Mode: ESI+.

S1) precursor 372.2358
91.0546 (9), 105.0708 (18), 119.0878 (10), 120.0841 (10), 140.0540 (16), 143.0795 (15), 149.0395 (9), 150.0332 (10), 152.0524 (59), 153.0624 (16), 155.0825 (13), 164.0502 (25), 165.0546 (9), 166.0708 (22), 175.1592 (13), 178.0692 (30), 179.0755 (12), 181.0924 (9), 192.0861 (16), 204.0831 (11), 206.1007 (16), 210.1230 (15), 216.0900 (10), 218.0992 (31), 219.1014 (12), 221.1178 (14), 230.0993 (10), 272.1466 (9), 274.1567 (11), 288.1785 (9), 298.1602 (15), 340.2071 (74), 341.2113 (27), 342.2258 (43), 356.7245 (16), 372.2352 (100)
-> Likely formula C23H33NOS ([M+H]+, ion C23H34NOS+). Confidence 0.75. tR 9.3 min.
Structure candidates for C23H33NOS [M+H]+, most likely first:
C=CCC(CCC(C)=CC=CCCC=Cc1csc(C2CC2C)n1)OC, p=0.44
C=CCC(CCC(C)=CC=CCCC=Cc1nc(C2CC2C)cs1)OC, p=0.10
none of these, p=0.46
Annotated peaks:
m/z 372.2352 precursor
m/z 342.2258 C22H32NS+ (CH2O lost)
m/z 340.2071 C22H30NS+ (CH4O lost)
m/z 298.1602 C19H24NS+ (C4H10O lost)
m/z 288.1785 C18H26NS+ (C5H8O lost)
m/z 272.1466 C17H22NS+
m/z 230.0993 C14H16NS+
m/z 218.0992 C13H16NS+
m/z 206.1007 C12H16NS+
m/z 204.0831 C12H14NS+
m/z 181.0924 C10H15NS+•
m/z 120.0841 C5H14NS+
m/z 119.0878 C6H15S+
m/z 105.0708 C8H9+
m/z 91.0546 C7H7+

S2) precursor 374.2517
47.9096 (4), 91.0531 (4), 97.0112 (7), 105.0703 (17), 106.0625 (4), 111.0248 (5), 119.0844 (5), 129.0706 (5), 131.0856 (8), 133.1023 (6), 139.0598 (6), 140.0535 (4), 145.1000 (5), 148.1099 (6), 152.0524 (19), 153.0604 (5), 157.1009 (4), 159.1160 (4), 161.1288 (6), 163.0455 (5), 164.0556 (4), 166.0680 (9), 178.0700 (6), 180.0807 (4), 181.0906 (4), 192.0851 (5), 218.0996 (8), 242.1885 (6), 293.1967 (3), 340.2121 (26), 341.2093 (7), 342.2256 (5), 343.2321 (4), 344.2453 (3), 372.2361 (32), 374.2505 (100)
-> Composition C23H36NOS+; not identified further. tR 9.4 min.

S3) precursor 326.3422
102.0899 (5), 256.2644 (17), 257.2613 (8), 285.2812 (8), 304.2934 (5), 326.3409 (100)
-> [M+H]+ of C21H43NO; probably amylamine-C16:0, CCCCCCCCCCCCCCCC(=O)NCCCCC or a near isomer. tR 9.6 min.

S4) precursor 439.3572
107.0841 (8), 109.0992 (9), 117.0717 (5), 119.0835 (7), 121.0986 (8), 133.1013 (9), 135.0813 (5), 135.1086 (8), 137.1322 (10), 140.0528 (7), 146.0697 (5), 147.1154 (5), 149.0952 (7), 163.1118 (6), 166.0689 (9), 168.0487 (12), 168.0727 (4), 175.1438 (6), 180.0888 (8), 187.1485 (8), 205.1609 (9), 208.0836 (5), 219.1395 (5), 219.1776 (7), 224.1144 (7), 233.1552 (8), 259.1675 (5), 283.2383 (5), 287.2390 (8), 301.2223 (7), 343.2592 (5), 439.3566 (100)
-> Composition C30H47O2+; not identified further. tR 9.7 min.

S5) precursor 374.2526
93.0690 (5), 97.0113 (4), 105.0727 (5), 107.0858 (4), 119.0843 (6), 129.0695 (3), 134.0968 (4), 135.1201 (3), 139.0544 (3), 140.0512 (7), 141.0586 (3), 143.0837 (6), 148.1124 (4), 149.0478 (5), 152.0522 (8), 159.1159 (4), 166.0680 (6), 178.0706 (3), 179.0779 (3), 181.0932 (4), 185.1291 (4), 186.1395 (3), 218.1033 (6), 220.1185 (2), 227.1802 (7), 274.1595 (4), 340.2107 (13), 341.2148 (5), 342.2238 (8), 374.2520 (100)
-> Likely formula C23H35NOS ([M+H]+, ion C23H36NOS+). Confidence 0.89. tR 9.9 min.
Structure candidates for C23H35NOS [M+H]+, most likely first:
Curacin A, C=CCC(CCC(C)=CC=CCCC=CC1CSC(C2CC2C)=N1)OC, p=0.47
C=CCCC1=NC(C=CCCC=CC=C(C)CCC(CC=C)OC)CS1, p=0.11
C=CCC(CCC(C)=CC=CCCC=Cc1csc(C(C)(C)C)n1)OC, p=0.11
CCCC(CCC(C)=CC=CCCC=Cc1csc(C2CC2C)n1)OC, p=0.07
none of these, p=0.24
Annotated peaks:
m/z 374.2520 precursor
m/z 342.2238 C22H32NS+ (CH4O lost)
m/z 340.2107 C22H30NS+ (CH6O lost)
m/z 227.1802 C17H23+
m/z 186.1395 C14H18+•
m/z 159.1159 C12H15+
m/z 148.1124 C10H14N+
m/z 139.0544 C11H7+
m/z 134.0968 C9H12N+
m/z 129.0695 C10H9+
m/z 107.0858 C8H11+
m/z 105.0727 C5H13S+
m/z 97.0113 C5H5S+
m/z 93.0690 C7H9+

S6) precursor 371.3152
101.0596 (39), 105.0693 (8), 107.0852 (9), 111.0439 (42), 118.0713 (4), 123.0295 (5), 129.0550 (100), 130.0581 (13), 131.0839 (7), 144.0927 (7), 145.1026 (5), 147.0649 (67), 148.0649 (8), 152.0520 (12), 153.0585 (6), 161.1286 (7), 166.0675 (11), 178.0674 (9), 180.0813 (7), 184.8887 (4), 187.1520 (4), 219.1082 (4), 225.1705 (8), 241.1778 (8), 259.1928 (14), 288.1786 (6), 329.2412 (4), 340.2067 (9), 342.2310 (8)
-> [M+H]+ of C22H42O4, probably Di(2-ethylhexyl) adipate, CCCCC(CC)COC(=O)CCCCC(=O)OCC(CC)CCCC. This scan alone may not settle the call. Confidence 0.81. tR 9.9 min.
Structure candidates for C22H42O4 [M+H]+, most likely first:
Di(2-ethylhexyl) adipate, CCCCC(CC)COC(=O)CCCCC(=O)OCC(CC)CCCC, p=0.81
none of these, p=0.19
Annotated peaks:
m/z 147.0649 C6H11O4+
m/z 129.0550 C6H9O3+
m/z 111.0439 C6H7O2+
m/z 107.0852 C8H11+
m/z 105.0693 C8H9+
m/z 101.0596 C5H9O2+

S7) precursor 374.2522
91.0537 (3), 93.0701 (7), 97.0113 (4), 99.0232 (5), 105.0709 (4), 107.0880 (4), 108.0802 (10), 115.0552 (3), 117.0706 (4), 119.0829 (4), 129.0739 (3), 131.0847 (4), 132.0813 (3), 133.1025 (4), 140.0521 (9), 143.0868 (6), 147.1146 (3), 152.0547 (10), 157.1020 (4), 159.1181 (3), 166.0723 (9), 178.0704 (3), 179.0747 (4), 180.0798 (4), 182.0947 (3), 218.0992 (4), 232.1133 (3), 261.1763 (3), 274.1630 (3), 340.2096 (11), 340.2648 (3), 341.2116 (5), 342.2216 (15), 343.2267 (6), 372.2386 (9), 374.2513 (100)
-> Likely formula C23H35NOS ([M+H]+, ion C23H36NOS+). tR 10.4 min.

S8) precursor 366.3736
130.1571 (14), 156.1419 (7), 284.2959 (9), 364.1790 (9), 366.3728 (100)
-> Tentative composition C24H48NO+. tR 10.7 min.

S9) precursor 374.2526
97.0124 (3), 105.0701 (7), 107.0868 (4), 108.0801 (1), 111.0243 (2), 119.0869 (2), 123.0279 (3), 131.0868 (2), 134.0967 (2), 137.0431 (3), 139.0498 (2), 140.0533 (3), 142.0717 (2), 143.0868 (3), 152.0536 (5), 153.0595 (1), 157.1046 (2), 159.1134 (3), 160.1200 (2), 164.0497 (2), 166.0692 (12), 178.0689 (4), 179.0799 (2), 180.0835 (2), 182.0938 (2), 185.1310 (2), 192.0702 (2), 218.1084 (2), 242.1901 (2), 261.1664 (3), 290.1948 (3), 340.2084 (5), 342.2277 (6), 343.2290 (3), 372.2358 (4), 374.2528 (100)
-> Likely formula C23H35NOS ([M+H]+, ion C23H36NOS+). tR 11.0 min.

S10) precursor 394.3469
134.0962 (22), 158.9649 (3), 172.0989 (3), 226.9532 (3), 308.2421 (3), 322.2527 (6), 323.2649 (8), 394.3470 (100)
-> [M+H]+ of C28H43N, probably DODPA, CC(C)(C)CC(C)(C)c1ccc(Nc2ccc(C(C)(C)CC(C)(C)C)cc2)cc1. This scan alone may not settle the call. Confidence 0.75. tR 11.0 min.
Structure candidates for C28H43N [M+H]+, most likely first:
DODPA, CC(C)(C)CC(C)(C)c1ccc(Nc2ccc(C(C)(C)CC(C)(C)C)cc2)cc1, p=0.75
CCC(C)CC(C)(C)c1ccc(Nc2ccc(C(C)(C)CC(C)(C)C)cc2)cc1, p=0.04
none of these, p=0.21
Annotated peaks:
m/z 394.3470 precursor
m/z 322.2527 C23H32N+ (piece *C(C)(C)c1ccc(Nc2ccc(C(C)(C)CC(C)(C)C)cc2)cc1)
m/z 134.0962 C9H12N+

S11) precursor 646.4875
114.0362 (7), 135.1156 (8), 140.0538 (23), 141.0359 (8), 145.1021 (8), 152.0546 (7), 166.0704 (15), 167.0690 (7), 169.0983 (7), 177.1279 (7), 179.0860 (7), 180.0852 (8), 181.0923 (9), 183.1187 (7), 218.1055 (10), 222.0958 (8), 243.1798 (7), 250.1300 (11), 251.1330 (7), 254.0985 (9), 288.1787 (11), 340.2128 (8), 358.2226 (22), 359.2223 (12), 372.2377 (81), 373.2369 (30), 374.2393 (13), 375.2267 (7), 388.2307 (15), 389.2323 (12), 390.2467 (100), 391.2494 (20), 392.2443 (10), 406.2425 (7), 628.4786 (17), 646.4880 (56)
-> Losses from the precursor: H2O to 628.4786. Low-mass fragments fit 145.1021 C11H13+. tR 11.2 min.

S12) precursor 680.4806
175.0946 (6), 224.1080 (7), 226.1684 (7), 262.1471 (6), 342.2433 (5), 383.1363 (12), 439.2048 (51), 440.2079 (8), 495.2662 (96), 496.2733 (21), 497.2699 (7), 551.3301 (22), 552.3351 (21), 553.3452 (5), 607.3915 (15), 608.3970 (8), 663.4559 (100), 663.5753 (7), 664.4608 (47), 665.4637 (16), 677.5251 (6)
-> [M+NH4]+ of C42H63O4P, probably Tris(2,4-di-tert-butylphenyl)phosphate, CC(C)(C)c1ccc(OP(=O)(Oc2ccc(C(C)(C)C)cc2C(C)(C)C)Oc2ccc(C(C)(C)C)cc2C(C)(C)C)c(C(C)(C)C)c1. Confidence 0.83. tR 11.3 min.
Structure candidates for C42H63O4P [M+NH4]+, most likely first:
Tris(2,4-di-tert-butylphenyl)phosphate, CC(C)(C)c1ccc(OP(=O)(Oc2ccc(C(C)(C)C)cc2C(C)(C)C)Oc2ccc(C(C)(C)C)cc2C(C)(C)C)c(C(C)(C)C)c1, p=0.83
none of these, p=0.17
Annotated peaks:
m/z 663.4559 C42H64O4P+ (NH3 lost)
m/z 607.3915 C38H56O4P+ (C4H11N lost)
m/z 553.3452 C34H50O4P+
m/z 552.3351 C34H49O4P+•
m/z 551.3301 C34H48O4P+
m/z 496.2733 C30H41O4P+•
m/z 495.2662 C30H40O4P+
m/z 439.2048 C26H32O4P+
m/z 224.1080 C15H14NO+

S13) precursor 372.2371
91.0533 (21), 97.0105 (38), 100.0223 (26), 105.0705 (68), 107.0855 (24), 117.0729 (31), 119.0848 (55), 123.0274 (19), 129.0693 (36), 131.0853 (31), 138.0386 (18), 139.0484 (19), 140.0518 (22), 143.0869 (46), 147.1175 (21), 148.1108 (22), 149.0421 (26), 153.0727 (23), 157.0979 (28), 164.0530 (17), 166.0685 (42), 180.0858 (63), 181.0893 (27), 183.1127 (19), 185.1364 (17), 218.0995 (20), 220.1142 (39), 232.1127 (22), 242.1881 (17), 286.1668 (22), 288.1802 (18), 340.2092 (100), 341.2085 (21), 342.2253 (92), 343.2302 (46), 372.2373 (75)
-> Losses from the precursor: CH2O to 342.2253, CH4O to 340.2092. Low-mass fragments fit 147.1175 C11H15+, 131.0853 C10H11+, 129.0693 C10H9+, 119.0848 C9H11+, 107.0855 C8H11+, 105.0705 C8H9+. tR 11.5 min.

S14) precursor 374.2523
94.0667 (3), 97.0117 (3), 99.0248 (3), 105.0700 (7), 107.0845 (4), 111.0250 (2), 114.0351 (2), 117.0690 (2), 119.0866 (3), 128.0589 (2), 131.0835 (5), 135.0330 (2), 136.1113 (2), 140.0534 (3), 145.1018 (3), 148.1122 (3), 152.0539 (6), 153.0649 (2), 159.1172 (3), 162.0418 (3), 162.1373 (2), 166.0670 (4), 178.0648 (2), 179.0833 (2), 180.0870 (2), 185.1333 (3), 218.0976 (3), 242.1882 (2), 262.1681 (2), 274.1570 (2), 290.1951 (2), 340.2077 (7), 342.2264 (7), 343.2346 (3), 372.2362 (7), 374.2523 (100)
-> Likely formula C23H35NOS ([M+H]+, ion C23H36NOS+). tR 11.6 min.

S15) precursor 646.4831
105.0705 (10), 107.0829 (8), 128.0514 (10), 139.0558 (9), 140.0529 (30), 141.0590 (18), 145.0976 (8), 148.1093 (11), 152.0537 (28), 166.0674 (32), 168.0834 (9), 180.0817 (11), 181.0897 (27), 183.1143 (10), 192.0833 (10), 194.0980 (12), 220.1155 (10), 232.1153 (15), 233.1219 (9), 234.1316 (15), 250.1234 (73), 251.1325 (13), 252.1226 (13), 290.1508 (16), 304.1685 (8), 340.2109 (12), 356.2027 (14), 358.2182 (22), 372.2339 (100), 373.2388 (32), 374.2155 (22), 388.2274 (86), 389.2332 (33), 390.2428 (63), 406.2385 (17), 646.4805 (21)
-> Low-mass fragments fit 105.0705 C8H9+. tR 11.8 min.

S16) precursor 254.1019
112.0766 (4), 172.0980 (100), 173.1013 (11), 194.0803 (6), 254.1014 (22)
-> Tentative composition C10H17NNaO5+. This scan alone may not settle the call. tR 12.0 min.

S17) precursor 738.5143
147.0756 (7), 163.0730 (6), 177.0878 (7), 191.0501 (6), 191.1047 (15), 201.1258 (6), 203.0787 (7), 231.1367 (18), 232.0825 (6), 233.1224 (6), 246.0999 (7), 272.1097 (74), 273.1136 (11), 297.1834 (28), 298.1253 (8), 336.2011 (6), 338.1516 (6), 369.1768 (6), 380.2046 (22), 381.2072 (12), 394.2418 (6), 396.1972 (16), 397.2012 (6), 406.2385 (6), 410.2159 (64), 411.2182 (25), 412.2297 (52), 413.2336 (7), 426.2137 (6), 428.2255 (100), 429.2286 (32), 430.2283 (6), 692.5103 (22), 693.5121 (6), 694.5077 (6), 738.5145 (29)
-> Losses from the precursor: CH2O2 to 692.5103. Low-mass fragments fit 147.0756 C5H11N2O3+. tR 12.0 min.

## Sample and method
Species: Cyanobacteria
MS platform: maXis
Study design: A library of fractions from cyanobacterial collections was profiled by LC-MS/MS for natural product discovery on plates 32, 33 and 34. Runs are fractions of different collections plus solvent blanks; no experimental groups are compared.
Project: Cyanobacteria Plate 32 33 34
Repository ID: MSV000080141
